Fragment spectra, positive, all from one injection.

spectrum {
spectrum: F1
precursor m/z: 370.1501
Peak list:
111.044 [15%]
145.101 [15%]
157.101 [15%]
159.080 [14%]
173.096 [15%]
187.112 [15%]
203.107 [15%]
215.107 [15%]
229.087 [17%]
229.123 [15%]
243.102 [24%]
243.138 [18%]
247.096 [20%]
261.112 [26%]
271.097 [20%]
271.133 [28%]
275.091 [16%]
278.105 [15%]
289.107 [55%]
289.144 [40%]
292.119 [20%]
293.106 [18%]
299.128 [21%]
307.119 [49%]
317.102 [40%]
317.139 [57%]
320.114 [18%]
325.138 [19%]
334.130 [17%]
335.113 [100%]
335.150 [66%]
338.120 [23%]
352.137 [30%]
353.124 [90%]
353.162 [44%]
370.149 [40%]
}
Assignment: Likely formula C17H20O8 ([M+NH4]+, ion C17H24NO8+). Eluted at 3.9 min.
Fragment ions: 370.149 C17H24NO8+ (precursor) | 353.124 C17H21O8+ loss of NH3 | 335.113 C17H19O7+ loss of H2O + NH3 | 334.130 C17H20NO6+ loss of 2 H2O | 320.114 C16H18NO6+ loss of CH6O2 | 317.102 C17H17O6+ loss of 2 H2O + NH3 | 292.119 C15H18NO5+ loss of C2H6O3 | 289.107 C16H17O5+ loss of CH7NO3 | 275.091 C15H15O5+ loss of C2H9NO3 | 271.097 C16H15O4+ loss of CH9NO4 | 261.112 C15H17O4+ | 247.096 C14H15O4+ | 243.138 C16H19O2+ | 243.102 C15H15O3+ | 229.123 C15H17O2+ | 229.087 C14H13O3+ | 215.107 C14H15O2+ | 203.107 C13H15O2+ | 187.112 C13H15O+ | 173.096 C12H13O+ | 159.080 C11H11O+ | 157.101 C12H13+ | 145.101 C11H13+ | 111.044 C6H7O2+

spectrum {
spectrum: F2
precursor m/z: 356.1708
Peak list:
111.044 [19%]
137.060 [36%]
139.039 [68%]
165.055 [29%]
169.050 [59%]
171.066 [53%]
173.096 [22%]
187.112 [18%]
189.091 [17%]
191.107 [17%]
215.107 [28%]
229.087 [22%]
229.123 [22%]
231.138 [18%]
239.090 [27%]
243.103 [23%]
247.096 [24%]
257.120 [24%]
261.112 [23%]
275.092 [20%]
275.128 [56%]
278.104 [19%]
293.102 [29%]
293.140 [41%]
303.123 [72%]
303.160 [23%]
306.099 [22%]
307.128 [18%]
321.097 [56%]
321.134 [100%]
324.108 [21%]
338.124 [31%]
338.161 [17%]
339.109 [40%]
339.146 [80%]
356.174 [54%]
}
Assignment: Losses from the precursor: H2O to 338.161, H2O + NH3 to 321.134. By mass alone: 171.066 C8H11O4+, 169.050 C8H9O4+, 139.039 C7H7O3+, 137.060 C8H9O2+, 111.044 C6H7O2+. Eluted at 3.9 min.

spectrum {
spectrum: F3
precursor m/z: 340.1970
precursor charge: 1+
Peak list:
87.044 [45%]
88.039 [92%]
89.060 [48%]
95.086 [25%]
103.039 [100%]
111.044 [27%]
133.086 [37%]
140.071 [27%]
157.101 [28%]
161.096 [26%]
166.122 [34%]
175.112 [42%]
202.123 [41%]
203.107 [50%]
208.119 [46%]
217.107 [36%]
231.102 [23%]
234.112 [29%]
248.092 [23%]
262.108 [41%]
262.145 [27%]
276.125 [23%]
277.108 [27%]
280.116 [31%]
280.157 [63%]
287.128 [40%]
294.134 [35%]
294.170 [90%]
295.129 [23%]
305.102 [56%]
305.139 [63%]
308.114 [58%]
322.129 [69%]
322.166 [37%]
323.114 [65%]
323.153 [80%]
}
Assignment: Composition C14H30NO8+; not identified further. A better scan would help confirm this. Eluted at 4.0 min.

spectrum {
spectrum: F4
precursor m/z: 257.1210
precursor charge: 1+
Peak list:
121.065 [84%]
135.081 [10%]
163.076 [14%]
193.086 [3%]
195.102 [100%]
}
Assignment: Ranked ion formulas (unconfirmed): C13H21O3S+ (score 0.65, explains 100%). Assuming C13H21O3S+: fragment formulas: 195.102 C11H15O3+, 163.076 C10H11O2+, 135.081 C9H11O+, 121.065 C8H9O+. Eluted at 4.0 min.

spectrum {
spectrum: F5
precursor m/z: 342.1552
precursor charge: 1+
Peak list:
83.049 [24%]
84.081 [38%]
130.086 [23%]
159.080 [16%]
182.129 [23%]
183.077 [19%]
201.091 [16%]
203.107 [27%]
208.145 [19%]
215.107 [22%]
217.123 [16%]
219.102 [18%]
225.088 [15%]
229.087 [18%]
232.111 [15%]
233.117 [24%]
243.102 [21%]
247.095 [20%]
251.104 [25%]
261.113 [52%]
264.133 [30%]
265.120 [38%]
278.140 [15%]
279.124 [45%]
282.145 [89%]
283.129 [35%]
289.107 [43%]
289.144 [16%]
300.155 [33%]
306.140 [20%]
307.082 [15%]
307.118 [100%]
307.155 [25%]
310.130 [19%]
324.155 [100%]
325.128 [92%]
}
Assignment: Composition C16H24NO7+; not identified further. Eluted at 4.0 min.

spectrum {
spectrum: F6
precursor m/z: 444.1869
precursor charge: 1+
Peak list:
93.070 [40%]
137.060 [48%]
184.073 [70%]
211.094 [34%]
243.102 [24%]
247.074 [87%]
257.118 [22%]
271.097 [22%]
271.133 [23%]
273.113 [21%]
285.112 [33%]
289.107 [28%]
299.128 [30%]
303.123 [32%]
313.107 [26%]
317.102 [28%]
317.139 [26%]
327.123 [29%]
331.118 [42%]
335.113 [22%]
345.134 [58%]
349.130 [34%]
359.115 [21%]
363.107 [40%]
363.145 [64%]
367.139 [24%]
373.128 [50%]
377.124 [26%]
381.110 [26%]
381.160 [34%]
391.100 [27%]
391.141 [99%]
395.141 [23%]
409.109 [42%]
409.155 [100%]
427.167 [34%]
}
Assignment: By mass alone: 137.060 C8H9O2+, 93.070 C7H9+. Eluted at 4.0 min.

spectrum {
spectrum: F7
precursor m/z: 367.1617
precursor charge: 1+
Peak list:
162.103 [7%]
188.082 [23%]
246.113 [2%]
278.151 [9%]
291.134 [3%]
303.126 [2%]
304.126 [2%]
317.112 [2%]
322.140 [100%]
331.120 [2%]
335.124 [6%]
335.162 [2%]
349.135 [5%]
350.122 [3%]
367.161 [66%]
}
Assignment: Ion formula probably C16H23N4O6+. Eluted at 4.1 min.
Fragment ions: 367.161 C16H23N4O6+ (precursor) | 322.140 C15H20N3O5+ loss of CH3NO | 278.151 C14H20N3O3+ loss of C2H3NO3 | 188.082 C10H10N3O+ | 162.103 C9H12N3+

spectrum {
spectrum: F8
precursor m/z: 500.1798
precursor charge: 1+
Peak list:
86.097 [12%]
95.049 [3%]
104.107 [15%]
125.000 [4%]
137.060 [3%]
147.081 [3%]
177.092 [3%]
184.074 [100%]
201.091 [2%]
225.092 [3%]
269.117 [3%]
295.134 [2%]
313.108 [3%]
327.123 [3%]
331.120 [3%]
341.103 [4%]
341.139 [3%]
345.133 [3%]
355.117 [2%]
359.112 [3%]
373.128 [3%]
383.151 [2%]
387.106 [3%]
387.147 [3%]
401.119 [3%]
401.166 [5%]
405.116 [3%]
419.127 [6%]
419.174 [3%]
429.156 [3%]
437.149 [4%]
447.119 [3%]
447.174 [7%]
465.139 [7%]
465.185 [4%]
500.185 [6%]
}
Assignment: By mass alone: 104.107 C5H14NO+, 86.097 C5H12N+. Eluted at 4.3 min.

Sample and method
Source given for the study: Ocean Environmental Samples
Instrument: Q Exactive
This injection: method: Q Exactive
Study: 220420 EcoHABMBARI0421 EnvMetabOrbi
